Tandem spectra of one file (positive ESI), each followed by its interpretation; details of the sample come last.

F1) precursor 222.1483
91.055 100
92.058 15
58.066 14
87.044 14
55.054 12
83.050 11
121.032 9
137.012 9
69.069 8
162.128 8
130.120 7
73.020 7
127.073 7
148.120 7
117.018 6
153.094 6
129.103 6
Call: Ion formula probably C13H20NO2+. Confidence 0.81. Eluted at 17.8 min.
Assigned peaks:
55.054: C4H7+
58.066: C3H8N+
69.069: C5H9+
83.050: C5H7O+
87.044: C4H7O2+
91.055: C7H7+
162.128: C11H16N+ loss of C2H4O2

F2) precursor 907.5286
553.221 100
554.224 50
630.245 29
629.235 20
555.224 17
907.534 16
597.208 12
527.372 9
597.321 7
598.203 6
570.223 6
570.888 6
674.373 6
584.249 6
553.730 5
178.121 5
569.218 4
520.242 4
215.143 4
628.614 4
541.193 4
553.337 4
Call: Ion formula probably C55H72N4NaO6+. Confidence 0.72. Eluted at 17.9 min.
Candidates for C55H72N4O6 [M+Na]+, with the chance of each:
Pheophytin-b, C=Cc1c(C)c2cc3nc(c4c5[nH]c(cc6nc(cc1[nH]2)C(C=O)=C6CC)c(C)c5C(=O)C4C(=O)OC)C(CCC(=O)OCC=C(C)CCCC(C)CCCC(C)CCCC(C)C)C3C 0.23
C=CC1=C(C)C2=NC1=CC1=NC(=CC3=NC4=C(C5=NC(=C2)C(C)C5CC(O)C(=O)OCC=C(C)CCCC(C)CCCC(C)CCCC(C)C)C(C(=O)OC)C(=O)C4=C3C)C(CC)=C1C 0.04
other 0.73
Assigned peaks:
215.143: C15H19O+
520.242: C27H35N3NaO6+
553.221: C33H30N4NaO3+
554.224: C30H33N3NaO6+
629.235: C35H34N4NaO6+
674.373: C44H49N3NaO2+
907.534: C55H72N4NaO6+ (precursor)

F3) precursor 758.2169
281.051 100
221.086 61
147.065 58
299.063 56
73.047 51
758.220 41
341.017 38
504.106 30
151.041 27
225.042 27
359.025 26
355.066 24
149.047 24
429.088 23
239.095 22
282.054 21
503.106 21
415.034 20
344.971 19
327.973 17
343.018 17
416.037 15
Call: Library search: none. Formula: undetermined. Eluted at 18.5 min.

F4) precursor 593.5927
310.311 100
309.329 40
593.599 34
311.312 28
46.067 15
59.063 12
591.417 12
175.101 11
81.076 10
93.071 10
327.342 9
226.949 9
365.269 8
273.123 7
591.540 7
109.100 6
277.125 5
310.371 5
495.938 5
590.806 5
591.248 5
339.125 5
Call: Ion formula probably C38H77N2O2+. A better scan would help confirm this. Eluted at 18.5 min.

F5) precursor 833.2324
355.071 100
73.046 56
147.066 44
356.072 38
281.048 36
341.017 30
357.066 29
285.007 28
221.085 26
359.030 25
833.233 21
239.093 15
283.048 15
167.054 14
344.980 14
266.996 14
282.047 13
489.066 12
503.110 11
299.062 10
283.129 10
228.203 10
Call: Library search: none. Formula: undetermined. Eluted at 18.9 min.

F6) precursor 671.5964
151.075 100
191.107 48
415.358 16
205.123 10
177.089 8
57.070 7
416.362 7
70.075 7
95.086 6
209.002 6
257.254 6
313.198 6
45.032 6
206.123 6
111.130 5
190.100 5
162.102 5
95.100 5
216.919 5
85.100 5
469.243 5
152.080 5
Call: Ion formula probably C44H79O4+. Confidence 0.72. Eluted at 19.0 min.
Assigned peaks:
57.070: C4H9+
85.100: C6H13+
95.086: C7H11+
151.075: C9H11O2+
191.107: C12H15O2+
205.123: C13H17O2+
415.358: C28H47O2+

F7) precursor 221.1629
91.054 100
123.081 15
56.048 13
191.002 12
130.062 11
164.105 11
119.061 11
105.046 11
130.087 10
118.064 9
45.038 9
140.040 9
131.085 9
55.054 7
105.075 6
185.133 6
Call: Ion formula probably C13H21N2O+. A better scan would help confirm this. Confidence 0.85. Eluted at 19.3 min.
Assigned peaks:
55.054: C4H7+
91.054: C7H7+
119.061: C7H7N2+
123.081: C8H11O+ loss of C5H10N2
131.085: C10H11+ loss of C3H10N2O

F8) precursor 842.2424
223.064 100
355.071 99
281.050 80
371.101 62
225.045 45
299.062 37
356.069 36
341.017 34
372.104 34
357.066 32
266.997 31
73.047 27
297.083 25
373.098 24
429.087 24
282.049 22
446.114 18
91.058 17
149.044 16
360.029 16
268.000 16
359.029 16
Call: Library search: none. Formula: undetermined. Eluted at 19.4 min.

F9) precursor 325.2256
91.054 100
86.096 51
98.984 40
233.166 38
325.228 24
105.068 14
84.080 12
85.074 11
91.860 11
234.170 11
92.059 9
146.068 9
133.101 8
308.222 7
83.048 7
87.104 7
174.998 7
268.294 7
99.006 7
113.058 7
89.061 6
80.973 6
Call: Ion formula C21H29N2O+; adduct and structure open. A better scan would help confirm this. Confidence 0.98. Eluted at 19.5 min.
Assigned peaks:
83.048: C5H7O+
84.080: C5H10N+
86.096: C5H12N+
91.054: C7H7+
133.101: C10H13+
325.228: C21H29N2O+ (precursor)

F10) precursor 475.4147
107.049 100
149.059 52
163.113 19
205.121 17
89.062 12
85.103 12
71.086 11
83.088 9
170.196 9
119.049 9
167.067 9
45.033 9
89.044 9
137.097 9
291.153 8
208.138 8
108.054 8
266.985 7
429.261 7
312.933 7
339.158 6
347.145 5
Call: Ion formula probably C31H55O3+. A better scan would help confirm this. Confidence 0.69. Eluted at 19.6 min.
Candidates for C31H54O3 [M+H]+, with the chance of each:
octadecyl 3-(3-tert-butyl-4-hydroxyphenyl)propanoate, CCCCCCCCCCCCCCCCCCOC(=O)CCc1ccc(O)c(C(C)(C)C)c1 0.44
tetradecyl 3-(3,5-ditert-butyl-4-hydroxyphenyl)propanoate, CCCCCCCCCCCCCCOC(=O)CCc1cc(C(C)(C)C)c(O)c(C(C)(C)C)c1 0.03
other 0.53
Assigned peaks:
45.033: C2H5O+
71.086: C5H11+
107.049: C7H7O+
119.049: C8H7O+
137.097: C9H13O+
163.113: C11H15O+

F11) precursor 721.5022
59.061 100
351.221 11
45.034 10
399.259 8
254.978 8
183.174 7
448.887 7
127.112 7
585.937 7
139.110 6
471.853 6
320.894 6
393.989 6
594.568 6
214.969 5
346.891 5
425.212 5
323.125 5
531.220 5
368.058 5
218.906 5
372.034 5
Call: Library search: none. Formula: undetermined. By mass alone: 127.112 C8H15O+, 59.061 C2H7N2+. Eluted at 19.8 min.

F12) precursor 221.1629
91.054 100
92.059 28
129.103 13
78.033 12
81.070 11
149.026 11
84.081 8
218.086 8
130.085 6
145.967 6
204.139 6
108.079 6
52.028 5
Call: Ion C13H21N2O+, likely [M+H]+ of C13H20N2O; structure open. A better scan would help confirm this. Confidence 0.88. Eluted at 20.6 min.
Assigned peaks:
81.070: C6H9+
84.081: C5H10N+
91.054: C7H7+
129.103: C6H13N2O+ loss of C7H8
204.139: C13H18NO+ loss of NH3

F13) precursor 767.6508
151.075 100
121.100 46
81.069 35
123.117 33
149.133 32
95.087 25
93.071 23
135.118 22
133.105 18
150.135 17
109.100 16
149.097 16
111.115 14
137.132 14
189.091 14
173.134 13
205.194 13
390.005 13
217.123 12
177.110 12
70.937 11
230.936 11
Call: Ion formula probably C50H87O5+. Eluted at 20.9 min.

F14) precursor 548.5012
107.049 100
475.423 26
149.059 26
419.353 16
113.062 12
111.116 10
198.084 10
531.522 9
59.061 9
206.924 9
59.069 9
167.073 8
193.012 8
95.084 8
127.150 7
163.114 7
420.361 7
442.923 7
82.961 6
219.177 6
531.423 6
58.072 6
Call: Ion formula probably C35H66NO3+. Confidence 0.68. Eluted at 21.1 min.
Candidates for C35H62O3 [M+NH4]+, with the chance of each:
Irganox 1076, CCCCCCCCCCCCCCCCCCOC(=O)CCc1cc(C(C)(C)C)c(O)c(C(C)(C)C)c1 0.19
hexacosyl 3-(4-hydroxyphenyl)propanoate, CCCCCCCCCCCCCCCCCCCCCCCCCCOC(=O)CCc1ccc(O)cc1 0.07
other 0.74
Assigned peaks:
107.049: C7H7O+
111.116: C8H15+
149.059: C9H9O2+
419.353: C27H47O3+

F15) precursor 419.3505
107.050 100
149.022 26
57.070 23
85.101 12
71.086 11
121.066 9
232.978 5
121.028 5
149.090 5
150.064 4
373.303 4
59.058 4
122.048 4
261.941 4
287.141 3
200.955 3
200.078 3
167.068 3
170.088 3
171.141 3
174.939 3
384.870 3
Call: Ion C27H47O3+, likely [M+H]+ of C27H46O3; structure open. A better scan would help confirm this. Confidence 0.92. Eluted at 21.2 min.
Candidates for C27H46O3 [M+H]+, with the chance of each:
octadecyl 3-(4-hydroxyphenyl)propanoate, CCCCCCCCCCCCCCCCCCOC(=O)CCc1ccc(O)cc1 0.30
3-(4-octadecoxyphenyl)propanoic acid, CCCCCCCCCCCCCCCCCCOc1ccc(CCC(=O)O)cc1 0.03
other 0.67
Assigned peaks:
57.070: C4H9+
71.086: C5H11+
85.101: C6H13+
107.050: C7H7O+
121.028: C7H5O2+

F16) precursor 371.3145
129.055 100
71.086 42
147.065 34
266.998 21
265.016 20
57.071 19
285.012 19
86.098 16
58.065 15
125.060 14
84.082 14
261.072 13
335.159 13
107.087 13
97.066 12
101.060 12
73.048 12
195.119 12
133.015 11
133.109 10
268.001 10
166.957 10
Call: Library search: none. Formula: undetermined. By mass alone: 129.055 C6H9O3+, 125.060 C7H9O2+, 101.060 C5H9O2+, 71.086 C5H11+, 58.065 C3H8N+. Eluted at 21.3 min.

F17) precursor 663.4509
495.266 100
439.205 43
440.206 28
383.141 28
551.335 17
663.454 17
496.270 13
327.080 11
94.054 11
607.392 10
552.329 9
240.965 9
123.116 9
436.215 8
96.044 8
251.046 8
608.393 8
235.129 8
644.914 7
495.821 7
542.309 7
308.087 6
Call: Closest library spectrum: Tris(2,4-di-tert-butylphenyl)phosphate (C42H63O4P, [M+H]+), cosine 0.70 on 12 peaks; too weak to name it. Formula: undetermined. By mass alone: 96.044 C5H6NO+. Eluted at 21.3 min.

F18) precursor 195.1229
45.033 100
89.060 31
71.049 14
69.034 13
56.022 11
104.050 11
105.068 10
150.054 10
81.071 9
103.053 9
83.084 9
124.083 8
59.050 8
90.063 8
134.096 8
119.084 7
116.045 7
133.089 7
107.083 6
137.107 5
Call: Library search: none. Formula: undetermined. By mass alone: 137.107 C8H13N2+, 134.096 C9H12N+, 104.050 C7H6N+, 89.060 C4H9O2+, 45.033 C2H5O+. Eluted at 21.7 min.

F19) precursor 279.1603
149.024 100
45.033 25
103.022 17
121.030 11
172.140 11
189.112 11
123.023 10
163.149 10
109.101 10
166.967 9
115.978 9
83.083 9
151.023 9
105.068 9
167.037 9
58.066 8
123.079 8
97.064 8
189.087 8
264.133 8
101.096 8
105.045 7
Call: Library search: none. Formula: undetermined. By mass alone: 109.101 C8H13+, 105.045 C6H5N2+. Eluted at 21.7 min.

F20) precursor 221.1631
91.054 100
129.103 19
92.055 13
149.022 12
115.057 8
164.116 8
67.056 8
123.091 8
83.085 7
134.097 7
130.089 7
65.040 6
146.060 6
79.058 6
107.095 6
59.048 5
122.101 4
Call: Ion formula probably C13H21N2O+. The call may need more than this one scan. Confidence 0.67. Eluted at 21.9 min.
Assigned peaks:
83.085: C6H11+
91.054: C7H7+
129.103: C6H13N2O+ loss of C7H8
134.097: C9H12N+ loss of C4H9NO

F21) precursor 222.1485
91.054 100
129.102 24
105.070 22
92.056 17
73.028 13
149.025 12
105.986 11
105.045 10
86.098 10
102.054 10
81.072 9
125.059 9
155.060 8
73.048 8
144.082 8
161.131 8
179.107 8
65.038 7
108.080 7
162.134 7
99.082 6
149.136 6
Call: Ion formula probably C13H20NO2+. Confidence 0.57. Eluted at 22.4 min.
Assigned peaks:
65.038: C5H5+
73.028: C3H5O2+
91.054: C7H7+
102.054: C4H8NO2+
105.070: C8H9+
108.080: C7H10N+
125.059: C7H9O2+ loss of C6H11N
179.107: C11H15O2+ loss of C2H5N

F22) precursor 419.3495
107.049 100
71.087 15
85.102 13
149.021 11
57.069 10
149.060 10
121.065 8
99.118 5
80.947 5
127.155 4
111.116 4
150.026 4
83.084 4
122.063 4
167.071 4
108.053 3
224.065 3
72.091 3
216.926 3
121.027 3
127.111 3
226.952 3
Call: Ion C27H47O3+, likely [M+H]+ of C27H46O3; structure open. A better scan would help confirm this. Confidence 0.81. Eluted at 22.9 min.
Candidates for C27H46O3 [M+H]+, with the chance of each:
decyl 3-(3,5-ditert-butyl-4-hydroxyphenyl)propanoate, CCCCCCCCCCOC(=O)CCc1cc(C(C)(C)C)c(O)c(C(C)(C)C)c1 0.19
octadecyl 3-(4-hydroxyphenyl)propanoate, CCCCCCCCCCCCCCCCCCOC(=O)CCc1ccc(O)cc1 0.04
other 0.77
Assigned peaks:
57.069: C4H9+
85.102: C6H13+
99.118: C7H15+
107.049: C7H7O+
121.065: C8H9O+
149.060: C9H9O2+

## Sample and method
Instrument: Bruker Daltonics maXis series
Run type: pooled QC
Method: diluted 1:10 injection, positive mode
Dataset: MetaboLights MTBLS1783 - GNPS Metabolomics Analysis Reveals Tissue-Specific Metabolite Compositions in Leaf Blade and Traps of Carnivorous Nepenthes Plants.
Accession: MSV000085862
